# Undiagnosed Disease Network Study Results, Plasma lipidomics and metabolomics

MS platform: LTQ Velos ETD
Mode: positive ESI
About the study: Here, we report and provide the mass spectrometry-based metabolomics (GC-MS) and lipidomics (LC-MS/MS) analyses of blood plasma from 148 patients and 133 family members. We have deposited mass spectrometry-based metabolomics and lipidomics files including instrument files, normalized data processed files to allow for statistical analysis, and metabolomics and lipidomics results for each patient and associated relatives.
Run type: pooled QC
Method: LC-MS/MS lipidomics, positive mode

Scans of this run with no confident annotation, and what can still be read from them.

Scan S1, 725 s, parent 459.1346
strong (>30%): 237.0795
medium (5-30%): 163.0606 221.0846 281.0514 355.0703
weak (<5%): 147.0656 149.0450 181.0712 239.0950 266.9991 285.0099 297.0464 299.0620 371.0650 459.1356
Tentative formulas, best first: C17H31O10S2+, score 0.12. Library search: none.

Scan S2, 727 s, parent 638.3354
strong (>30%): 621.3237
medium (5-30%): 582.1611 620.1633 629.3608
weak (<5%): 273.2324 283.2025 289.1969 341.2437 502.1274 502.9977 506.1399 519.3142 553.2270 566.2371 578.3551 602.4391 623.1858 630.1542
Ion formula probably C33H54NO7P2+. This ion alone may not settle the call. Much of the strong signal is not assigned to this ion.

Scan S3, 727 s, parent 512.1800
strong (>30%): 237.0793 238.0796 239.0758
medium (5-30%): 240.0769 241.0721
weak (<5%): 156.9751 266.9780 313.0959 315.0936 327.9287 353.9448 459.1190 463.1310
Formula: undetermined. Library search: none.

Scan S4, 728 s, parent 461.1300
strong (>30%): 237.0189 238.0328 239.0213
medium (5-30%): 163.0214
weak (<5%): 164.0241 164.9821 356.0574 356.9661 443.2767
Tentative formulas, best first: C21H25N4O4S2+, score 0.46. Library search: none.

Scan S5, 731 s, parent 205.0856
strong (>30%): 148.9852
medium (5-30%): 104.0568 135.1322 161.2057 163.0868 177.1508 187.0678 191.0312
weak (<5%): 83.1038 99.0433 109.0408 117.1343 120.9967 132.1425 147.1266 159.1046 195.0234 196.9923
Ion formula probably C12H13O3+. A better scan would help confirm this. Much of the strong signal is not assigned to this ion.

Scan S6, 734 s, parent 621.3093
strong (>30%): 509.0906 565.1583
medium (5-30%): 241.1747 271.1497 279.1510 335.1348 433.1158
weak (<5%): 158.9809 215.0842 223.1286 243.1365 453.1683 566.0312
The ion is C33H51O7P2+. A better scan would help confirm this. Much of the strong signal is not assigned to this ion.

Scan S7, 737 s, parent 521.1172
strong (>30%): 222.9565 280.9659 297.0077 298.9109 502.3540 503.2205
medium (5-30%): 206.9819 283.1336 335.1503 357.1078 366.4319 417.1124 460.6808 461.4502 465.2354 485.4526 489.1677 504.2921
Likely siloxane background ion. A better scan would help confirm this. Estimated probability 0.93.

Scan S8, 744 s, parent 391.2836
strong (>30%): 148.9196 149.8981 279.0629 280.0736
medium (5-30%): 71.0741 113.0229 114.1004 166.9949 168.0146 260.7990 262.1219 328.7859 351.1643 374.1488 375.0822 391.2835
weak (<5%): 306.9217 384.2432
Ion formula probably C24H39O4+. A better scan would help confirm this. Much of the strong signal is not assigned to this ion.

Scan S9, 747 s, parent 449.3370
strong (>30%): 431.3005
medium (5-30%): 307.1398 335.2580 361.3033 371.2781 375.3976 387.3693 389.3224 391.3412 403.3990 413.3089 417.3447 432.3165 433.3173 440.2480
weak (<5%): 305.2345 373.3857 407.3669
Ion formula probably C26H45N2O4+.

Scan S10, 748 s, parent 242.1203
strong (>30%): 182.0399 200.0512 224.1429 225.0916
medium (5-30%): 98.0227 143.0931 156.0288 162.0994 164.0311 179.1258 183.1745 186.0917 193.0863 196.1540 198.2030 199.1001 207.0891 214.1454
Ion formula probably C12H20NO2S+. A better scan would help confirm this. Much of the strong signal is not assigned to this ion.

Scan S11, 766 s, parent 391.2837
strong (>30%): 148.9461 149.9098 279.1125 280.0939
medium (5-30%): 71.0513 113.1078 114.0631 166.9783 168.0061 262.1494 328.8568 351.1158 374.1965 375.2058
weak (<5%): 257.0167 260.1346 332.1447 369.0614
Ion formula probably C24H39O4+. A better scan would help confirm this. Much of the strong signal is not assigned to this ion.

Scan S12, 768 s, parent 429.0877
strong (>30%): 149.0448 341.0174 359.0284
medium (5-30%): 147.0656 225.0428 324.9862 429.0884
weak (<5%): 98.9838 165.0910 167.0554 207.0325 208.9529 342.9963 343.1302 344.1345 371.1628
Likely siloxane background ion. Estimated probability 0.95.

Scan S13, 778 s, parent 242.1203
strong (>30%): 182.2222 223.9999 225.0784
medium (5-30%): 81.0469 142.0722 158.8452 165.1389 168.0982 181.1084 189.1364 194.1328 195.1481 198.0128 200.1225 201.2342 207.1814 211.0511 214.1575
Ion formula probably C12H20NO2S+. A better scan would help confirm this. Much of the strong signal is not assigned to this ion.

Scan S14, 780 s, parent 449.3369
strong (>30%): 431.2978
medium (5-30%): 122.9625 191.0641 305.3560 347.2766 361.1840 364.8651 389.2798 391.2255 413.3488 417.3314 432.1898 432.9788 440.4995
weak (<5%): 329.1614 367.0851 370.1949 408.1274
Ion formula probably C26H45N2O4+. A better scan would help confirm this. Much of the strong signal is not assigned to this ion.

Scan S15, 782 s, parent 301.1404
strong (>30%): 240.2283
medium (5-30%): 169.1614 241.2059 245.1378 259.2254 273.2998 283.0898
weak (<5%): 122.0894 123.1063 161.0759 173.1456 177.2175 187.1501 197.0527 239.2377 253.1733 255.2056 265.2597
The ion is C16H22NaO4+. This ion alone may not settle the call.

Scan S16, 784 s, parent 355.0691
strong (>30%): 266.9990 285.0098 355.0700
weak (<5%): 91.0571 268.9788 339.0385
Likely siloxane background ion. Estimated probability 0.95.

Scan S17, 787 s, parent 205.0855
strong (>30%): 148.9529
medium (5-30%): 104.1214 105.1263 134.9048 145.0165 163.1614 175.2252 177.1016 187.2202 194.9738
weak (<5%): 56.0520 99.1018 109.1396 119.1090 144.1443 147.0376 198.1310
Ion formula probably C12H13O3+. A better scan would help confirm this. Much of the strong signal is not assigned to this ion.

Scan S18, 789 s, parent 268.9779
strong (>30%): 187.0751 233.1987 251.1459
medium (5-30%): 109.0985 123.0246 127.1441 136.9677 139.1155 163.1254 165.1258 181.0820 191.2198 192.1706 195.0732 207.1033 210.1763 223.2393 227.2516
Likely inorganic or metal-containing ion. A better scan would help confirm this. Estimated probability 0.78.

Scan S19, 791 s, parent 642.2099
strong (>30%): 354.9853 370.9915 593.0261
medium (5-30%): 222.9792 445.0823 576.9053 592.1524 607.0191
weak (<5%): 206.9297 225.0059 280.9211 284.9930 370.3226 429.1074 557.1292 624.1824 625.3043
Likely siloxane background ion. A better scan would help confirm this. Estimated probability 0.93.

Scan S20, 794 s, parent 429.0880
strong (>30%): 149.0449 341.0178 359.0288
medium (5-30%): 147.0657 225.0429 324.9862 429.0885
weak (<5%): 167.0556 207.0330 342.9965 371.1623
Likely siloxane background ion. Estimated probability 0.95.

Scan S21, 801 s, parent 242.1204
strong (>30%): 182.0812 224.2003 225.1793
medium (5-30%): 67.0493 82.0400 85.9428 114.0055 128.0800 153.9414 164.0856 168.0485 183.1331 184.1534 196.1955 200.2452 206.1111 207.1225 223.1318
Ion formula probably C12H20NO2S+. A better scan would help confirm this. Much of the strong signal is not assigned to this ion.

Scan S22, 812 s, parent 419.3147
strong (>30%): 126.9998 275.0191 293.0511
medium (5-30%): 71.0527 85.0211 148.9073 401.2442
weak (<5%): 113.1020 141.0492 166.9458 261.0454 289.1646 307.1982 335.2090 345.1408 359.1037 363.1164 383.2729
Ion formula probably C26H43O4+. Much of the strong signal is not assigned to this ion.

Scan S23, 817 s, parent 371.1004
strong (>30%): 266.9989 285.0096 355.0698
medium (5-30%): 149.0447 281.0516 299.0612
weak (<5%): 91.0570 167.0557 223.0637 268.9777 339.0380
Likely siloxane background ion. A better scan would help confirm this. Estimated probability 0.93.

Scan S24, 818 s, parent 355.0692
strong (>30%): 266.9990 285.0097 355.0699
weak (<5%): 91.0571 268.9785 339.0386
Likely siloxane background ion. Estimated probability 0.95.

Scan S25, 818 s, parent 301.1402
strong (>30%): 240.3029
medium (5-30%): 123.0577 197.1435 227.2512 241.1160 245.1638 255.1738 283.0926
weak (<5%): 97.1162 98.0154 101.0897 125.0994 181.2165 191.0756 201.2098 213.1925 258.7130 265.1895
The ion is C16H22NaO4+. This ion alone may not settle the call.
